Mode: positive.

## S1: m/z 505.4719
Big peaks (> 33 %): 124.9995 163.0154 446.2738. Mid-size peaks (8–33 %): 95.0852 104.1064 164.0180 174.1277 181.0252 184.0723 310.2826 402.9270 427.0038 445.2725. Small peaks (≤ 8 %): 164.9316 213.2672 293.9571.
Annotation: Small ions: 174.1277 C12H16N+, 104.1064 C5H14NO+, 95.0852 C7H11+. No confident formula. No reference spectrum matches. RT = 19.2 min

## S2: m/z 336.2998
Big peaks (> 33 %): 301.2882 319.2985 [C20H37N3+•]. Mid-size peaks (8–33 %): 95.0851 [C7H11+] 123.1156 136.0115 163.2080 184.1920 184.9464. Small peaks (≤ 8 %): 98.0919.
Annotation: Likely formula C20H37N3O ([M+H]+, ion C20H38N3O+). A better scan would help confirm this. RT = 19.2 min

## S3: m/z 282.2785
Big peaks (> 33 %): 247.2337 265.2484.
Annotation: Best ion formula, uncertain: C18H36NO+. RT = 19.2 min

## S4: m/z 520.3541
Big peaks (> 33 %): 363.1714 [C20H28O4P+ (loss of C10H23N)]. Mid-size peaks (8–33 %): 104.1066 307.1091 [C16H20O4P+] 419.2340 [C24H36O4P+ (loss of C6H15N)] 461.2538. Small peaks (≤ 8 %): 184.0729 [C5H15NO4P+] 460.2512.
Annotation: Tentatively bis(2,4-ditert-butylphenyl) ethyl phosphate, CCOP(=O)(Oc1ccc(C(C)(C)C)cc1C(C)(C)C)Oc1ccc(C(C)(C)C)cc1C(C)(C)C (C30H47O4P, [M+NH4]+). RT = 19.3 min.
Ranked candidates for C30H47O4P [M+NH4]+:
- bis(2,4-ditert-butylphenyl) ethyl phosphate, CCOP(=O)(Oc1ccc(C(C)(C)C)cc1C(C)(C)C)Oc1ccc(C(C)(C)C)cc1C(C)(C)C, p=61%
- other, p=39%

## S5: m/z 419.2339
Big peaks (> 33 %): 128.9532 163.0151 [C5H8O4P+] 251.0475 [C12H12O4P+ (loss of C12H24)] 307.1088 [C16H20O4P+ (loss of C8H16)] 363.1712 [C20H28O4P+ (loss of C4H8)]. Mid-size peaks (8–33 %): 123.0802 [C8H11O+] 123.1165 [C9H15+] 124.9996 [C2H6O4P+] 157.1331 181.0263 387.2581 402.3395. Small peaks (≤ 8 %): 98.9356 109.1004 [C8H13+] 119.9893 125.0545 155.8977 178.0083 226.9870.
Annotation: Likely formula C24H35O4P ([M+H]+, ion C24H36O4P+). Class: Organic phosphoric acids and derivatives. RT = 19.3 min.
Ranked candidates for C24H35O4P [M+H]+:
- CC(C)(C)c1ccc(OP(=O)(O)Oc2ccccc2C(C)(C)C)c(C(C)(C)C)c1, p=8%
- CCCCOP(=O)(Oc1ccc(C(C)(C)C)cc1)Oc1ccc(C(C)(C)C)cc1 (in silico), p=3%
- CC(C)(C)c1cc(C(C)(C)C)c(OP(=O)(O)Oc2ccccc2)c(C(C)(C)C)c1 (in silico), p=3%
- other, p=86%

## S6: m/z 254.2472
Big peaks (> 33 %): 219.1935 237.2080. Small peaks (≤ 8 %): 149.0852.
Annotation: The ion is C16H32NO+. A better scan would help confirm this. RT = 19.4 min

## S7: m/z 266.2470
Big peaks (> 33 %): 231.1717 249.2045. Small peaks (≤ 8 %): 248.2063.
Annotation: Best ion formula, uncertain: C17H32NO+. Some main peaks are unassigned, so the spectrum may be mixed. RT = 19.4 min

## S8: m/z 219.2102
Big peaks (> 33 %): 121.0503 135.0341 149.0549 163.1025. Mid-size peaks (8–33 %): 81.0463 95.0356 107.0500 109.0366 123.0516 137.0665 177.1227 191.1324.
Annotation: The ion is C16H27+. A better scan would help confirm this. Some main peaks are unassigned, so the spectrum may be mixed. RT = 19.5 min

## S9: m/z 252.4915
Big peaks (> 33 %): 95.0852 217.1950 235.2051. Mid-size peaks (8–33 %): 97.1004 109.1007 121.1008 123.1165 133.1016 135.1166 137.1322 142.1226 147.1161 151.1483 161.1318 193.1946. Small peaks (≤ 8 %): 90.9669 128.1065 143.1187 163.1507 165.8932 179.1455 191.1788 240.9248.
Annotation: No confident formula. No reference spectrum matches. RT = 19.6 min

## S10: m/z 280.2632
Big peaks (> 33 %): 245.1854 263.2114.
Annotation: The ion is C18H34NO+. A better scan would help confirm this. Some main peaks are unassigned, so the spectrum may be mixed. RT = 20.0 min

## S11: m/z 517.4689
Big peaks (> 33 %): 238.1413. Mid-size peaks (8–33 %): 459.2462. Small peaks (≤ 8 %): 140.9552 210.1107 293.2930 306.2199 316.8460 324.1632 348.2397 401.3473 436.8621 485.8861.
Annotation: Best ion formula, uncertain: C31H62N2NaO2+. This ion alone may not settle the call. Some main peaks are unassigned, so the spectrum may be mixed. RT = 20.0 min

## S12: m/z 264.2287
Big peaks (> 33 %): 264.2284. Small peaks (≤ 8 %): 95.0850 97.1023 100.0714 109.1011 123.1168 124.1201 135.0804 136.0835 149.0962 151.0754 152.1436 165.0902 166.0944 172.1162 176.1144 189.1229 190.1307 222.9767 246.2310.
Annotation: Best ion formula, uncertain: C15H31NNaO+. This ion alone may not settle the call. RT = 20.0 min

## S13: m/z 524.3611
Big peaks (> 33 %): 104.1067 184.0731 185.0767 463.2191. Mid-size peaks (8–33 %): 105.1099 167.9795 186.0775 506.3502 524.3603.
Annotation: Best ion formula, uncertain: C26H53NO7P+. The selected precursor is its M+2 isotope peak. RT = 20.2 min

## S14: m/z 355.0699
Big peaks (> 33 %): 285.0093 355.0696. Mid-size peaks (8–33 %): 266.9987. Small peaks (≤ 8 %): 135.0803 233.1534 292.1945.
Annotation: Reads as siloxane background ion. RT = 20.2 min

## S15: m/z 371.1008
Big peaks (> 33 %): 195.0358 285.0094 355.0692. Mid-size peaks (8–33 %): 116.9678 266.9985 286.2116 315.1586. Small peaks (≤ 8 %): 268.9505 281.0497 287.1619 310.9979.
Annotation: Reads as siloxane background ion. RT = 20.3 min

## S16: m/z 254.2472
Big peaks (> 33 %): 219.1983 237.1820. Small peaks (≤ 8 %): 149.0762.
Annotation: The ion is C16H32NO+. A better scan would help confirm this. Some main peaks are unassigned, so the spectrum may be mixed. RT = 20.4 min

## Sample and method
Sample origin: Homo sapiens
Instrument: LTQ Orbitrap Velos
Study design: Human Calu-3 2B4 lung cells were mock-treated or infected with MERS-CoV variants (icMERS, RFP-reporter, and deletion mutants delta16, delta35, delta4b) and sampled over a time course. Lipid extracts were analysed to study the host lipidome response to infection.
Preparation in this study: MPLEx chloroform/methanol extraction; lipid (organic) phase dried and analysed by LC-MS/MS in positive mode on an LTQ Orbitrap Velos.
Run details: time: 3 hours; method: lipidomics, positive mode; material: Calu-3 2B4 cells; treatment: MERS-CoV delta4b mutant infection
Project: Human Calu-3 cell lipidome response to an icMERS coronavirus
